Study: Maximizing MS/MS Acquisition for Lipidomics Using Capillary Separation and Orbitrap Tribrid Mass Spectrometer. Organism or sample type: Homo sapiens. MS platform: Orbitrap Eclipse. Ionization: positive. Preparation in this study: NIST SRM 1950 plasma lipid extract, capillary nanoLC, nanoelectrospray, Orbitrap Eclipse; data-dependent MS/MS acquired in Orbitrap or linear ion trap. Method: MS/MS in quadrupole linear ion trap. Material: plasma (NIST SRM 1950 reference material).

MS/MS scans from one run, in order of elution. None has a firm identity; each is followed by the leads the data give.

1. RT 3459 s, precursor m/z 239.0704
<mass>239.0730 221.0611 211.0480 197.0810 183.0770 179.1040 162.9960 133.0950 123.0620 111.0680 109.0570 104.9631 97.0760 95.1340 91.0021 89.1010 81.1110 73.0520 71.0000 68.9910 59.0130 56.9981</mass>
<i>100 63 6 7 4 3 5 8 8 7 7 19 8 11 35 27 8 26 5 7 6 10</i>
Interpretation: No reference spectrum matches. No formula scored well.

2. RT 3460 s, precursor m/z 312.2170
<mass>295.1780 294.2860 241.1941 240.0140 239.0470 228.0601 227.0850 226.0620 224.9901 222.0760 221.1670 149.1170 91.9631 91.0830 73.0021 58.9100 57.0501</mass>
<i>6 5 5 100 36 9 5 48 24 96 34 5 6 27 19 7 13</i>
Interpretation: Ion formula probably C17H30NO4+. Some main peaks are unassigned, so the spectrum may be mixed.

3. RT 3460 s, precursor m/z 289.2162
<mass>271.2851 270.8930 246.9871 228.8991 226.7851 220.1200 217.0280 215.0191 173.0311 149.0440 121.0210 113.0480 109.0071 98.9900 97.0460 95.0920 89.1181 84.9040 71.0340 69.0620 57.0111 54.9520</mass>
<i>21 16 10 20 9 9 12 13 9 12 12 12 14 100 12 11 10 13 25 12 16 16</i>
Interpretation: Ion formula probably C19H29O2+. Some main peaks are unassigned, so the spectrum may be mixed.

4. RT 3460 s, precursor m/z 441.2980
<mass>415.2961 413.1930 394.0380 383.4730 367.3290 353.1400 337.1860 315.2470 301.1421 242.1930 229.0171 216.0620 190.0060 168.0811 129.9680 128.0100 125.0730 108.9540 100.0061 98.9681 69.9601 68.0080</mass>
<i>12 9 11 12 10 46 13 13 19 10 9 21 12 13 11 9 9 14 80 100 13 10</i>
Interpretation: Ion formula probably C26H42NaO4+. Some main peaks are unassigned, so the spectrum may be mixed.

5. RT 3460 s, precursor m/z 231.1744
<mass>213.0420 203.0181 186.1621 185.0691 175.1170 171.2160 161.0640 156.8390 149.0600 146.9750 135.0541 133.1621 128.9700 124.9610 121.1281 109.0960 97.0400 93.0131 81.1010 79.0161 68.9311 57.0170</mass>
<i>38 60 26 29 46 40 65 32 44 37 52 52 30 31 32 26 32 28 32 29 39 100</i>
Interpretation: Ion formula probably C16H23O+. This ion alone may not settle the call. Some main peaks are unassigned, so the spectrum may be mixed.

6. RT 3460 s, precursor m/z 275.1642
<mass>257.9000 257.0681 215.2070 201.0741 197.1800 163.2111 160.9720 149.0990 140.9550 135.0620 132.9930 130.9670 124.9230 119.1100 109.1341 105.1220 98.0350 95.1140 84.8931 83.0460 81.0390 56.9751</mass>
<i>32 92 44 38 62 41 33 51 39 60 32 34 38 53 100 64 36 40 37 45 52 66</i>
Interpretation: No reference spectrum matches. No formula scored well.

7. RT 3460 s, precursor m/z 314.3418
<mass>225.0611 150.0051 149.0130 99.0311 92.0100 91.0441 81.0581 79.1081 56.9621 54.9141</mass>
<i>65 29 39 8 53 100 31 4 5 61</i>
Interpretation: Ion formula probably C20H44NO+. Some main peaks are unassigned, so the spectrum may be mixed.

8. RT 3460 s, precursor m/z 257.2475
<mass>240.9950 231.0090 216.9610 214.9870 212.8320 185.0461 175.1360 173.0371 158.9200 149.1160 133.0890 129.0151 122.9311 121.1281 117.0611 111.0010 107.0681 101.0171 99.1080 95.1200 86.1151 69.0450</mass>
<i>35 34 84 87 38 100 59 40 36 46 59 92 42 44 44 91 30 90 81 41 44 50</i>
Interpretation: Ion formula probably C16H33O2+. Some main peaks are unassigned, so the spectrum may be mixed.

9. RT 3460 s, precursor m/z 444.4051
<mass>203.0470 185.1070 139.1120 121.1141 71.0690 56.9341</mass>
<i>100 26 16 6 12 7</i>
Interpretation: Composition C26H54NO4+; not identified further. This scan alone may not settle the call. Some main peaks are unassigned, so the spectrum may be mixed.

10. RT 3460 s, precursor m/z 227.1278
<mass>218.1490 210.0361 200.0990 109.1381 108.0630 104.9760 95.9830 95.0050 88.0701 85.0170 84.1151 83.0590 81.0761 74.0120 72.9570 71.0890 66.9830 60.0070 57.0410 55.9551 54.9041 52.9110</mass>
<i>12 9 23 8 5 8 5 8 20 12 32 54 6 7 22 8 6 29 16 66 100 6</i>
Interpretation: Composition C12H19O4+; not identified further. This scan alone may not settle the call. Some main peaks are unassigned, so the spectrum may be mixed.

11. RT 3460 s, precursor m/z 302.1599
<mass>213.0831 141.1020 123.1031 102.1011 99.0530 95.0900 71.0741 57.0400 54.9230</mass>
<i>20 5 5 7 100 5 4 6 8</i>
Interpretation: Composition C14H24NO6+; not identified further. This scan alone may not settle the call.

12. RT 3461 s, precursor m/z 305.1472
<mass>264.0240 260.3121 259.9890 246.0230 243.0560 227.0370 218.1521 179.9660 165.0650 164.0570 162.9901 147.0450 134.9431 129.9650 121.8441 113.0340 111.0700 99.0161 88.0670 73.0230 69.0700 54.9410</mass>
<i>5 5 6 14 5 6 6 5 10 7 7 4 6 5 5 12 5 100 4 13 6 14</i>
<ion>"" "" "" "" "" "" "" "" "C8H9N2O2+" "" "" "" "" "" "" "C4H5N2O2+" "" "" "" "" "C5H9+" ""</ion>
Interpretation: Ion formula probably C14H22N2NaO4+.

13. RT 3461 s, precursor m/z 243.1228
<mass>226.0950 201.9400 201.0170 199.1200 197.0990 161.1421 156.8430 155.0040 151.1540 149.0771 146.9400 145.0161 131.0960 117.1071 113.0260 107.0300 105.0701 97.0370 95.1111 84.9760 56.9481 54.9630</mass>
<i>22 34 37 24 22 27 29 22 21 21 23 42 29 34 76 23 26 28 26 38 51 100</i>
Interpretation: Ion formula probably C12H19O5+. This ion alone may not settle the call. Some main peaks are unassigned, so the spectrum may be mixed.

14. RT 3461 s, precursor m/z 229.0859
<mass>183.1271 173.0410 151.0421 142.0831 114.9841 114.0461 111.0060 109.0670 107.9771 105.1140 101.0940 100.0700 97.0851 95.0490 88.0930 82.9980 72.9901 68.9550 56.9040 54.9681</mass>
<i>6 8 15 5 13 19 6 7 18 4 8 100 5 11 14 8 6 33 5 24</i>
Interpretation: Ion formula probably C14H13O3+. Some main peaks are unassigned, so the spectrum may be mixed.

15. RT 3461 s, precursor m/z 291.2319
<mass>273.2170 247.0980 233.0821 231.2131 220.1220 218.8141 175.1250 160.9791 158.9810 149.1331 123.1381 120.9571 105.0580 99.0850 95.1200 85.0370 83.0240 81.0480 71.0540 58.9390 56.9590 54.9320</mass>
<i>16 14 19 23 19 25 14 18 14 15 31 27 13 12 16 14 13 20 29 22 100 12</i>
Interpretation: Ion formula probably C19H31O2+. Some main peaks are unassigned, so the spectrum may be mixed.

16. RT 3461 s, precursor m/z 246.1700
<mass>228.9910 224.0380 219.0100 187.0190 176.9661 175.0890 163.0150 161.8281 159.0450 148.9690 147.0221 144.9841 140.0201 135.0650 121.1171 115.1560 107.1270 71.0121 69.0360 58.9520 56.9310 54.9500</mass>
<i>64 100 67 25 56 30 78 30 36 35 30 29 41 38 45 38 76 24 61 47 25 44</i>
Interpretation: Ion formula probably C12H24NO4+. Some main peaks are unassigned, so the spectrum may be mixed.

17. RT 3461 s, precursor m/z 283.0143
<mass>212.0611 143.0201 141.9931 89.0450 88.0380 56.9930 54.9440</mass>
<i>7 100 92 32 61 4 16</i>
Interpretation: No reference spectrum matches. Ranked ion formulas (unconfirmed): C9H7N4O5S+, score 0.08.

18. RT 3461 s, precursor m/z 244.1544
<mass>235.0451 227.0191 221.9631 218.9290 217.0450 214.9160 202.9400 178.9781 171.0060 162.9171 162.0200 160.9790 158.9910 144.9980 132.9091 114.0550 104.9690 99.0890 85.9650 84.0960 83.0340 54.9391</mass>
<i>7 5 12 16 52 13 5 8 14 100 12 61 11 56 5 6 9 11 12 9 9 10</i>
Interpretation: Ion formula probably C12H22NO4+. Some main peaks are unassigned, so the spectrum may be mixed.

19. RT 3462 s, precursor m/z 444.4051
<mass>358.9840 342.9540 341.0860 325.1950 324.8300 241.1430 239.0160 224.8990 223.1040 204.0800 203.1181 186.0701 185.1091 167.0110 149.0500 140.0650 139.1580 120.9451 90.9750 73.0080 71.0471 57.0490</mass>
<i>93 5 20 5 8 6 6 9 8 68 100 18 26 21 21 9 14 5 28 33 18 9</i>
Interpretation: Ion formula probably C26H54NO4+. Some main peaks are unassigned, so the spectrum may be mixed.

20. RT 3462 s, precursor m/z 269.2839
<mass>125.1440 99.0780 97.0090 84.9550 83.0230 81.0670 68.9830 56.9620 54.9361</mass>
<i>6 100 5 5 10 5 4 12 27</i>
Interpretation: Ion formula probably C18H37O+. Some main peaks are unassigned, so the spectrum may be mixed.

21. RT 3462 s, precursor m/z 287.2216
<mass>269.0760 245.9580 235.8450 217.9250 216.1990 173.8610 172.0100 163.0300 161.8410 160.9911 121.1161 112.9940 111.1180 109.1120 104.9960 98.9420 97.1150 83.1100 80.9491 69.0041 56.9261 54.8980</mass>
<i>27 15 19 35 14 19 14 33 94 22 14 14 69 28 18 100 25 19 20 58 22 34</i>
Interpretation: Ion formula probably C16H31O4+. Some main peaks are unassigned, so the spectrum may be mixed.

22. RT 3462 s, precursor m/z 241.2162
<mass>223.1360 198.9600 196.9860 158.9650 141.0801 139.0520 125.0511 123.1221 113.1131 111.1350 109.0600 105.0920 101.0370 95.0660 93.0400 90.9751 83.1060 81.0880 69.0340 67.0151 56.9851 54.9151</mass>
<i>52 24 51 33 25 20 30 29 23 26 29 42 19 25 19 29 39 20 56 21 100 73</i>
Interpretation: Ion formula probably C15H29O2+. Some main peaks are unassigned, so the spectrum may be mixed.
